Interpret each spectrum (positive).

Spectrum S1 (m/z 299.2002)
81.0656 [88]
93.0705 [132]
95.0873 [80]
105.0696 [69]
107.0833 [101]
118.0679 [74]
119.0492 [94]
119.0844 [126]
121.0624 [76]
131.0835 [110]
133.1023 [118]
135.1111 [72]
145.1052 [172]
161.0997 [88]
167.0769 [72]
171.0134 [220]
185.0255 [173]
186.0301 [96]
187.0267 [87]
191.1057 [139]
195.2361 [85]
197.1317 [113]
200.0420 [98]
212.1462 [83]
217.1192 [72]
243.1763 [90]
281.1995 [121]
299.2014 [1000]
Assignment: Small ions: 119.0844 C9H11+, 105.0696 C8H9+. Observed at 237 s.

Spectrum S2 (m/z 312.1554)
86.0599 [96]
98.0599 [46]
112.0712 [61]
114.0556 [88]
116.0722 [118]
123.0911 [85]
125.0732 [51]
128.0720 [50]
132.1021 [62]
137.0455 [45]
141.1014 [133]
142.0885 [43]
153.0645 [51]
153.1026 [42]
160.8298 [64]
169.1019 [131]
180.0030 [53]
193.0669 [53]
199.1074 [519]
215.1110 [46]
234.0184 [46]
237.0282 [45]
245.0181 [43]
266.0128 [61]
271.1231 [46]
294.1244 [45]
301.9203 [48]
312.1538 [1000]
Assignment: Small ions: 137.0455 C5H5N4O+, 132.1021 C6H14NO2+, 123.0911 C7H11N2+, 98.0599 C5H8NO+, 86.0599 C4H8NO+. Observed at 31 s.

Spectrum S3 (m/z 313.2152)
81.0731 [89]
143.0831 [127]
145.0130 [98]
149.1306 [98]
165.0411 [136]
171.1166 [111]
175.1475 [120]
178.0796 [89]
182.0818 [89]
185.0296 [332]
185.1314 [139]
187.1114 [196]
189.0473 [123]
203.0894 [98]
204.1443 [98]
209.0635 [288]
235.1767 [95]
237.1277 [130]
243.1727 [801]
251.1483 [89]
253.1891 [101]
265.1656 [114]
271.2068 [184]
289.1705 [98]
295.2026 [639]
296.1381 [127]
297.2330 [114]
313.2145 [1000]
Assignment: Tentative composition C21H29O2+. Observed at 242 s.

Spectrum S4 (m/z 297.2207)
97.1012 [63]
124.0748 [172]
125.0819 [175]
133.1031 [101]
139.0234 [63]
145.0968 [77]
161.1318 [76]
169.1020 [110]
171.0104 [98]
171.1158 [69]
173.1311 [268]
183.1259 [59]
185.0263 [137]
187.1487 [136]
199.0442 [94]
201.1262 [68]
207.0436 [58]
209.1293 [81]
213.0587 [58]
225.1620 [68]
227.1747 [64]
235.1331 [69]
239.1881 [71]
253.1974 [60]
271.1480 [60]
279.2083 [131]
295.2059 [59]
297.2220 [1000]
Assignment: Tentative composition C21H29O+. Observed at 229 s.

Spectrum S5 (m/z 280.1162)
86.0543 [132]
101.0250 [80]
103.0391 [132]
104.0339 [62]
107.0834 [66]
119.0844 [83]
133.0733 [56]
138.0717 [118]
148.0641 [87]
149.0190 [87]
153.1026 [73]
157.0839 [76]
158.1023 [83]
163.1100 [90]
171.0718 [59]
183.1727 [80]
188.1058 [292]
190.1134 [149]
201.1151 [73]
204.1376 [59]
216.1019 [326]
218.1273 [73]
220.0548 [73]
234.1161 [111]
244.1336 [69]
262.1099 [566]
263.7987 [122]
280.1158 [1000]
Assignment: Small ions: 119.0844 C9H11+, 104.0339 C3H6NO3+, 103.0391 C4H7O3+. Observed at 130 s.

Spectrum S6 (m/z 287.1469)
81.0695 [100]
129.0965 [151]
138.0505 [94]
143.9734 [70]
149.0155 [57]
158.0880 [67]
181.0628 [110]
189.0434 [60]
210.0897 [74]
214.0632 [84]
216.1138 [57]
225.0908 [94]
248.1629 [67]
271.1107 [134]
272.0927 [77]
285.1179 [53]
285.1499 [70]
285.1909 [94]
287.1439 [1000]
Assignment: Tentative composition C12H24NaO6+. Another ion of the same compound would help confirm this. Observed at 149 s.

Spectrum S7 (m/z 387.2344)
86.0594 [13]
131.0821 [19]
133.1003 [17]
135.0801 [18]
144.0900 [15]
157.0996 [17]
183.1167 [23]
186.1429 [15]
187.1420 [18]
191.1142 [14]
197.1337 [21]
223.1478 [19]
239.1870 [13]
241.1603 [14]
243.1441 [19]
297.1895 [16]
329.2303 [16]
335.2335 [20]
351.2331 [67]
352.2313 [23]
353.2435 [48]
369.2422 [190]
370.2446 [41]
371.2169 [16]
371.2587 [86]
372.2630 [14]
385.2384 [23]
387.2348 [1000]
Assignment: Small ions: 135.0801 C9H11O+, 133.1003 C10H13+, 86.0594 C4H8NO+. Observed at 256 s.

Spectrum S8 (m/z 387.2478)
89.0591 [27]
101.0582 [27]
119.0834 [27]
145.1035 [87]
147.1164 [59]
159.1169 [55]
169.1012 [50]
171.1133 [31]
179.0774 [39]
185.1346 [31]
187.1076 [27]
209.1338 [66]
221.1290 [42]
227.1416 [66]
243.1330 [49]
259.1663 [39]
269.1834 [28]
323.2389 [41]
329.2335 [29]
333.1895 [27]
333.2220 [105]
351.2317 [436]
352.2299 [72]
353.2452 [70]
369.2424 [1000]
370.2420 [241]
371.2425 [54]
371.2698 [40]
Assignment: Small ions: 169.1012 C13H13+, 159.1169 C12H15+, 147.1164 C11H15+. Observed at 257 s.

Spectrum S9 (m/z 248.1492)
85.0652 [50] [C5H9O+]
89.0582 [24]
98.0186 [53]
101.0581 [25]
102.0553 [59] [C4H8NO2+]
103.0742 [21]
104.0788 [26]
107.0239 [24]
111.0398 [23]
113.0570 [27]
116.0343 [31]
118.0619 [25]
118.0861 [1000] [C5H12NO2+]
119.0915 [42]
124.0709 [21]
128.0762 [48]
142.0919 [45]
144.0648 [49] [C6H10NO3+]
163.0320 [21]
167.0952 [24]
182.0667 [26]
183.0673 [29]
184.0950 [57]
202.1081 [333]
212.1302 [101]
230.1368 [65] [C11H20NO4+ (H2O lost)]
231.1391 [26]
248.1494 [693] [precursor]
Assignment: Tentative composition C11H22NO5+. A better scan would help confirm this. Confidence 0.85. Observed at 158 s.

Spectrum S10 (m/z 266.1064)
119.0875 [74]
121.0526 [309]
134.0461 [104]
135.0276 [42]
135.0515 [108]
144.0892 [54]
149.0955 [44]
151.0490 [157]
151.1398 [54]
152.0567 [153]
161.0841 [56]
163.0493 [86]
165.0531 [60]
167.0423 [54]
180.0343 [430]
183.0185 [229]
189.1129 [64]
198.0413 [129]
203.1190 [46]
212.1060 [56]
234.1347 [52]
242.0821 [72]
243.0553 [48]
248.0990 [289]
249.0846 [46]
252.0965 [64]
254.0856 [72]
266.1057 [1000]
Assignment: Likely formula C11H15N5OS ([M+H]+, ion C11H16N5OS+). Observed at 199 s.

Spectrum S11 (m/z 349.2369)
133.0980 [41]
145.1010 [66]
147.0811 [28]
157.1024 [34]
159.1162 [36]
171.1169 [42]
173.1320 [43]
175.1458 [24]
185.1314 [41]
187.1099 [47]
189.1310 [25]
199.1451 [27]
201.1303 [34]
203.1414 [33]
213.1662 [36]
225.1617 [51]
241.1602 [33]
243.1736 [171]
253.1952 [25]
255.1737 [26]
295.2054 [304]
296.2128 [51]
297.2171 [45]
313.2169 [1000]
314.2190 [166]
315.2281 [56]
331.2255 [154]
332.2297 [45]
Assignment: Likely formula C21H32O4 ([M+H]+, ion C21H33O4+). Observed at 243 s.

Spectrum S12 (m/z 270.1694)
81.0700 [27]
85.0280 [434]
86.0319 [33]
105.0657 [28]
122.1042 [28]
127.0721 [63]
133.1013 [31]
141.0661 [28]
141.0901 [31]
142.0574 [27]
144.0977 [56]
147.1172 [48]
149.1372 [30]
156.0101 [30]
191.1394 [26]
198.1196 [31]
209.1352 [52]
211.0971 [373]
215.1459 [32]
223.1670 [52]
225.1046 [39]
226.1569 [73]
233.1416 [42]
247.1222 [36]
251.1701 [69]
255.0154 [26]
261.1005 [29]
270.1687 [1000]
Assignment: The ion is C14H24NO4+. Observed at 163 s.

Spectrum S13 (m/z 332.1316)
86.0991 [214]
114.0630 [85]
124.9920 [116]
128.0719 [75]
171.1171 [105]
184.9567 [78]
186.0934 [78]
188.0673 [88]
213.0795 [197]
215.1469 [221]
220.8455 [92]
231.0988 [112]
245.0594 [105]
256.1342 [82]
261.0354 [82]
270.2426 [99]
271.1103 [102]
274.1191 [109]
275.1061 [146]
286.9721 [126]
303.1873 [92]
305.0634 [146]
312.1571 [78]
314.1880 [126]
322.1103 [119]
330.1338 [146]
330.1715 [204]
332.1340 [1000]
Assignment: Small ions: 171.1171 C13H15+. Observed at 131 s.

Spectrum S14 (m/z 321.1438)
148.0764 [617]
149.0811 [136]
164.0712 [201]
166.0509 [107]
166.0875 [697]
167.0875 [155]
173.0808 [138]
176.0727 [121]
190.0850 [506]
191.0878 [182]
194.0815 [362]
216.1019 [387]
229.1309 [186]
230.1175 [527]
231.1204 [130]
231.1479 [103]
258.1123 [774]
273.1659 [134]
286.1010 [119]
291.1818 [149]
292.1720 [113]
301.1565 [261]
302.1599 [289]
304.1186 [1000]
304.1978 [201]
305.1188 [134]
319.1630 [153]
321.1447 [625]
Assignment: The ion is C16H21N2O5+. A better scan would help confirm this. Observed at 205 s.

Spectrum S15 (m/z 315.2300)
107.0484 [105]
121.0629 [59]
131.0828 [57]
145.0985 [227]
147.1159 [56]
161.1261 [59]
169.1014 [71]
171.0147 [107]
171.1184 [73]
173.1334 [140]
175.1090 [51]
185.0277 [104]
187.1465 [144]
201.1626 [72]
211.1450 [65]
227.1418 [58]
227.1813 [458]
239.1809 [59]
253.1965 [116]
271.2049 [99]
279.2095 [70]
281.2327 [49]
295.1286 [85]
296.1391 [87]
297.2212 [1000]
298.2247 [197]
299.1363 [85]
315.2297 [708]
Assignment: The ion is C21H31O2+. A better scan would help confirm this. Observed at 232 s.

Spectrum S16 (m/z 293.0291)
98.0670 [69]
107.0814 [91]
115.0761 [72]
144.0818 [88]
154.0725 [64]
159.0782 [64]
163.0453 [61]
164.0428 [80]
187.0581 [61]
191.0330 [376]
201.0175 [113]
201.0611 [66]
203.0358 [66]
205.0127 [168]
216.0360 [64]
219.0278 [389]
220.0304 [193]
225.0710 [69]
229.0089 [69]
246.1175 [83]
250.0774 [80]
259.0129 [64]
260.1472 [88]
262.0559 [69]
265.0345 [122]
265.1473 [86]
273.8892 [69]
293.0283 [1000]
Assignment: Likely formula C13H8O8 ([M+H]+, ion C13H9O8+). Observed at 139 s.

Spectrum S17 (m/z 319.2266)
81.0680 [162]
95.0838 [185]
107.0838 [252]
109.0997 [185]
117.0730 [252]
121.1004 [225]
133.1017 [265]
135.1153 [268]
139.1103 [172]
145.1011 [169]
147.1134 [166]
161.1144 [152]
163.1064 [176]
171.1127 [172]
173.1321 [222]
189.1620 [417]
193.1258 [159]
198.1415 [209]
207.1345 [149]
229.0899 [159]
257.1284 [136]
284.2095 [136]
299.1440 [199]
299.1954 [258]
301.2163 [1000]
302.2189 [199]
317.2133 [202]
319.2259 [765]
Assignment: The ion is C20H31O3+. Observed at 239 s.

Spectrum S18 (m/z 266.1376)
85.0279 [395] [C4H5O2+]
86.0319 [22]
89.0595 [50]
103.0441 [50]
106.0371 [19]
120.0776 [40]
121.0348 [26]
127.0730 [26]
145.1261 [24]
149.0642 [27]
149.1162 [36]
163.1436 [20]
166.0773 [44] [C13H10+•]
191.1223 [21]
204.0928 [30]
207.0644 [272] [C11H11O4+ (C3H9N lost)]
224.0479 [24]
243.1783 [27]
247.0613 [21]
249.1096 [28]
250.1532 [20]
253.0732 [28]
255.1288 [39]
258.1441 [17]
266.1373 [1000] [precursor]
Assignment: Tentative composition C14H20NO4+. A better scan would help confirm this. Confidence 0.78. Observed at 142 s.

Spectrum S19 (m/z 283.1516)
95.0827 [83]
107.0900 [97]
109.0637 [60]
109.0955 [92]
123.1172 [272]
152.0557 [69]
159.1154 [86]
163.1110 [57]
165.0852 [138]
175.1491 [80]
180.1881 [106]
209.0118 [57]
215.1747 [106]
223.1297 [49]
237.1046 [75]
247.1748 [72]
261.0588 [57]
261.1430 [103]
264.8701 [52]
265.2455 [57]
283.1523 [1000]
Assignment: Mass differences fit HCl to 247.1748, C2H4O2 to 223.1297. Observed at 253 s.

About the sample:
Species: Homo sapiens
Instrument: maXis impact HD
Sample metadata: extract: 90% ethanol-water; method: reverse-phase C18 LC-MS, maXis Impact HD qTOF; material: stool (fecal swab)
Dataset: American Gut Phase 1 - Metabolomics
Keywords: human, stool, fecal, metabolome
MassIVE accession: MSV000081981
